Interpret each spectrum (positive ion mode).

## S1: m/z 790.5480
133.090: 0.05, 227.201: 1.00 = C14H27O2+, 228.205: 0.11, 443.208: 0.29,
773.519: 0.07 = C38H77O15+ (loss of NH3), 790.553: 0.26 = precursor
Annotation?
Likely CCCCCCCCCCCC(=O)OCCOCCOCCOCCOCCOCCOCCOCCOCCOCCOCCOCCOCCO or a close isomer (C38H76O15, [M+NH4]+). Estimated probability 0.70. tR 605 s.
Chance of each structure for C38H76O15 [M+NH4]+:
CCCCCCCCCCCC(=O)OCCOCCOCCOCCOCCOCCOCCOCCOCCOCCOCCOCCOCCO, p=0.70
not listed, p=0.30

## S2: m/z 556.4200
89.055: 0.11, 89.062: 0.38, 133.081: 0.33, 133.089: 1.00,
177.115: 0.55, 221.139: 0.09, 257.258: 0.11, 301.271: 0.09 = C18H37O3+,
371.235: 0.35, 377.268: 0.09, 475.171: 0.14, 516.294: 0.09,
539.417: 0.15, 539.434: 0.13
Best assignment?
Ion formula probably C31H58NO7+. A better scan would help confirm this. Estimated probability 0.79. tR 607 s.

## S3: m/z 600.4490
57.049: 0.10, 71.084: 0.09, 89.060: 0.31, 113.135: 0.09,
117.100: 0.10, 133.086: 1.00, 134.091: 0.08, 177.108: 0.12,
177.123: 0.32, 265.163: 0.24 = C12H25O6+, 371.160: 0.11, 371.229: 0.08,
565.337: 0.08, 584.454: 0.13
Identity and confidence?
Ion formula probably C33H62NO8+. Estimated probability 0.57. tR 607 s.

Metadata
Source given for the study: cover crops
Preparation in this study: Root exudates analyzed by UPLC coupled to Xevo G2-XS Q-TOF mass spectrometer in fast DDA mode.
This injection: material: root exudate
Title: CoverCrop RootExudates LCMS/MS DDA
